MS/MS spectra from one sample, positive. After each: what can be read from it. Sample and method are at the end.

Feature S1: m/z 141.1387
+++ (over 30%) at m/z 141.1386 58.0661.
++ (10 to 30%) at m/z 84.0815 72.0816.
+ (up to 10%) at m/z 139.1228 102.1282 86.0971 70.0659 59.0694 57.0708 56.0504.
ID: Likely formula C8H16N2 ([M+H]+, ion C8H17N2+). Elutes at 638 s. Collision energy 30.
Assigned peaks: 56.0504 C3H6N+ loss of C5H11N; 57.0708 C4H9+ loss of C4H8N2; 58.0661 C3H8N+ loss of C5H9N; 70.0659 C4H8N+ loss of C4H9N; 72.0816 C4H10N+ loss of C4H7N; 84.0815 C5H10N+ loss of C3H7N; 86.0971 C5H12N+ loss of C3H5N; 102.1282 C6H16N+ loss of C2HN; 141.1386 precursor

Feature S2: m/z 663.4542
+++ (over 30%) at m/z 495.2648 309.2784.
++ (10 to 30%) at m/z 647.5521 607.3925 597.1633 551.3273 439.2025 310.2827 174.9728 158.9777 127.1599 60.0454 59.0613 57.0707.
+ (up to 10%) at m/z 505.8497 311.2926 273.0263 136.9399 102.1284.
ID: Ion formula probably C42H64O4P+. Another ion of the same compound would help confirm this. Elutes at 633 s. Collision energy 30.

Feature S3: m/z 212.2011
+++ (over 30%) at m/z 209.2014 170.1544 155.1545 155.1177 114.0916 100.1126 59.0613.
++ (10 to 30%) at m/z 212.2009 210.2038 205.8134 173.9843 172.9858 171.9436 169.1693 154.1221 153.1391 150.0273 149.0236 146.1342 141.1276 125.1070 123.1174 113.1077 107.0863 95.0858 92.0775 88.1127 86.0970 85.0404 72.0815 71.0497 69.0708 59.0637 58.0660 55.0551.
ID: Likely formula C13H25NO ([M+H]+, ion C13H26NO+). Much of the strong signal is not assigned to this ion. Elutes at 630 s. Collision energy 30.

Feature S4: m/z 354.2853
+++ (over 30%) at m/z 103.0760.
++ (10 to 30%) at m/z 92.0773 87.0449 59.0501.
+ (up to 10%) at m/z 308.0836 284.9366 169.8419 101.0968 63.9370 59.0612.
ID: Likely formula C17H36O6 ([M+NH4]+, ion C17H40NO6+). Likely class: Organooxygen compounds. A better scan would help confirm this. Elutes at 631 s. Collision energy 30.
Assigned peaks: 59.0501 C3H7O+; 87.0449 C4H7O2+; 101.0968 C6H13O+; 103.0760 C5H11O2+
Possible structures for C17H36O6 [M+NH4]+ (probability): CCCCOCCOCCOCOCCOCCOCCCC: 38%; other: 62%

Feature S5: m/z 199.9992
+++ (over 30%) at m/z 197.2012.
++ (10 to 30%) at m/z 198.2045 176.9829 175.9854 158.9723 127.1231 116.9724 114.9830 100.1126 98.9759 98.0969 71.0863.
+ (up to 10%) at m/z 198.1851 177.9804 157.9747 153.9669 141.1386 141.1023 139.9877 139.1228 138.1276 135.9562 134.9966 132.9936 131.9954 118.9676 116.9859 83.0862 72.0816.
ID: Formula: undetermined. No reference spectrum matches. The spectrum may be mixed. Elutes at 629 s. Collision energy 30.

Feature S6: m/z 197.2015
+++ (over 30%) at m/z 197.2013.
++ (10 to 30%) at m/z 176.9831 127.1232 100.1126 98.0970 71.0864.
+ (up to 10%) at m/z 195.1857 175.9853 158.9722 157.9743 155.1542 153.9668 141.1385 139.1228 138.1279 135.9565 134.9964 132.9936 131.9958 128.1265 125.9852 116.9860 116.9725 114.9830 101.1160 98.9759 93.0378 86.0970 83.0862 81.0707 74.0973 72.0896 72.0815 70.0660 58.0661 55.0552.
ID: Likely formula C12H24N2 ([M+H]+, ion C12H25N2+). Elutes at 638 s. Collision energy 30.
Assigned peaks: 55.0552 C4H7+; 58.0661 C3H8N+; 71.0864 C5H11+; 72.0815 C4H10N+; 74.0973 C4H12N+; 81.0707 C6H9+; 83.0862 C6H11+; 86.0970 C5H12N+; 98.0970 C6H12N+ loss of C6H13N; 100.1126 C6H14N+ loss of C6H11N; 127.1232 C7H15N2+ loss of C5H10; 138.1279 C9H16N+ loss of C3H9N; 139.1228 C8H15N2+ loss of C4H10; 141.1385 C8H17N2+ loss of C4H8; 155.1542 C9H19N2+ loss of C3H6; 197.2013 precursor

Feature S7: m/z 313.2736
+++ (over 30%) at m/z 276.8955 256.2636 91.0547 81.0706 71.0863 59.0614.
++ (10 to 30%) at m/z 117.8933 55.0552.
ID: Ion formula probably C19H37O3+. A better scan would help confirm this. Elutes at 632 s. Collision energy 30.

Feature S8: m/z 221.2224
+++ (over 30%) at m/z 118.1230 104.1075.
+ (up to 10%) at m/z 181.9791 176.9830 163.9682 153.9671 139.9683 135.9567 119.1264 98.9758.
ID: Small ions: 118.1230 C6H16NO+, 104.1075 C5H14NO+. Formula: undetermined. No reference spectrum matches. Elutes at 629 s. Collision energy 30.

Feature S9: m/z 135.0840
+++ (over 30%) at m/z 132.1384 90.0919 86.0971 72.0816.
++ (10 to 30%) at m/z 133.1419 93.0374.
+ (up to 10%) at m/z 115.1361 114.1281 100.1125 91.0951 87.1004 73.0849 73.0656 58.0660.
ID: Losses from the precursor: C3H6 to 93.0374. Small ions: 73.0656 C4H9O+. Formula: undetermined. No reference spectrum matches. Elutes at 631 s. Collision energy 30.

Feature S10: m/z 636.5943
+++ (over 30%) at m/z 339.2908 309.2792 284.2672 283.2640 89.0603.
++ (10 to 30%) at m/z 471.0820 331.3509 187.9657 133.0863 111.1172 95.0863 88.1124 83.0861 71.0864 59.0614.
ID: Small ions: 133.0863 C6H13O3+, 111.1172 C8H15+, 95.0863 C7H11+, 89.0603 C4H9O2+, 88.1124 C5H14N+, 83.0861 C6H11+. Formula: undetermined. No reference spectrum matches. Elutes at 637 s. Collision energy 30.

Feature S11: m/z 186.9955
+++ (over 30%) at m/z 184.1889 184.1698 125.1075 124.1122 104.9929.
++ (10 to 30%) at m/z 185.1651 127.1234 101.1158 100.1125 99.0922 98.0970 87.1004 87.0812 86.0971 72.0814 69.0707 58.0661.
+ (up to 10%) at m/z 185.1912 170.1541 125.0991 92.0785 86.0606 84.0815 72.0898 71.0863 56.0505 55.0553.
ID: Formula: undetermined. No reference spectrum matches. Elutes at 635 s. Collision energy 30.

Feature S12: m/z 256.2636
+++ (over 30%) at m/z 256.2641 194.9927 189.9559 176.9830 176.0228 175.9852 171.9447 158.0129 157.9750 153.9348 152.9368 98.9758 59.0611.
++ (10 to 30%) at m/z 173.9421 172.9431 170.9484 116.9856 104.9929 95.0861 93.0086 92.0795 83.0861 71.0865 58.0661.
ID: Small ions: 83.0861 C6H11+. Formula: undetermined. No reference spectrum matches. Elutes at 631 s. Collision energy 30.

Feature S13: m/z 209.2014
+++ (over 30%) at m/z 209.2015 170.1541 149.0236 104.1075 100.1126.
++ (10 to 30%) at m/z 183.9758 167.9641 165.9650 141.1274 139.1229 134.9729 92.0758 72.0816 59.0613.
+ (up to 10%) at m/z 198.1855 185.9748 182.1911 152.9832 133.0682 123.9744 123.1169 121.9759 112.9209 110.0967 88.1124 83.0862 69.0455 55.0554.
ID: Ion formula probably C13H25N2+. The call may need more than this one scan. Much of the strong signal is not assigned to this ion. Elutes at 635 s. Collision energy 30.

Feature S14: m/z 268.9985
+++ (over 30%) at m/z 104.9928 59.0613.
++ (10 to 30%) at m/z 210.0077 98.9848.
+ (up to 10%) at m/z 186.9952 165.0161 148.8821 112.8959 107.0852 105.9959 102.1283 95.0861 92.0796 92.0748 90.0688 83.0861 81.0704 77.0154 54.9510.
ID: Probably not a sample metabolite as such: salt cluster ion, C6H9O6Na4+. Elutes at 630 s. Collision energy 30.

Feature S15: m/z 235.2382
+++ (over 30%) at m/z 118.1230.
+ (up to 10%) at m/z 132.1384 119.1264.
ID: Ion formula probably C12H31N2O2+. The call may need more than this one scan. Elutes at 634 s. Collision energy 30.
Assigned peaks: 118.1230 C6H16NO+; 132.1384 C7H18NO+

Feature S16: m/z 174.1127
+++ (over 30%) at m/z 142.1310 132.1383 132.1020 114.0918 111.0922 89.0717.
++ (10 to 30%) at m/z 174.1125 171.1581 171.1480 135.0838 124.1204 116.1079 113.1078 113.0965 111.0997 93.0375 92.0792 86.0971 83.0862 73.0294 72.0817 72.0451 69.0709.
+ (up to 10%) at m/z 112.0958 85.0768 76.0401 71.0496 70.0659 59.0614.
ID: Likely formula C8H15NO3 ([M+H]+, ion C8H16NO3+). Much of the strong signal is not assigned to this ion. Elutes at 637 s. Collision energy 30.

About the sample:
Species: Homo sapiens
MS platform: Thermo Q Exactive Orbitrap
Strain: K562
Genotype: IFITM3 overexpression
Material: cultured cells
Sample metadata: chromatography: Reversed phase; ACQUITY UPLC HSS T3 (150 x 2.1mm,1.8um); group: K562 Oe-IFITM3
Study: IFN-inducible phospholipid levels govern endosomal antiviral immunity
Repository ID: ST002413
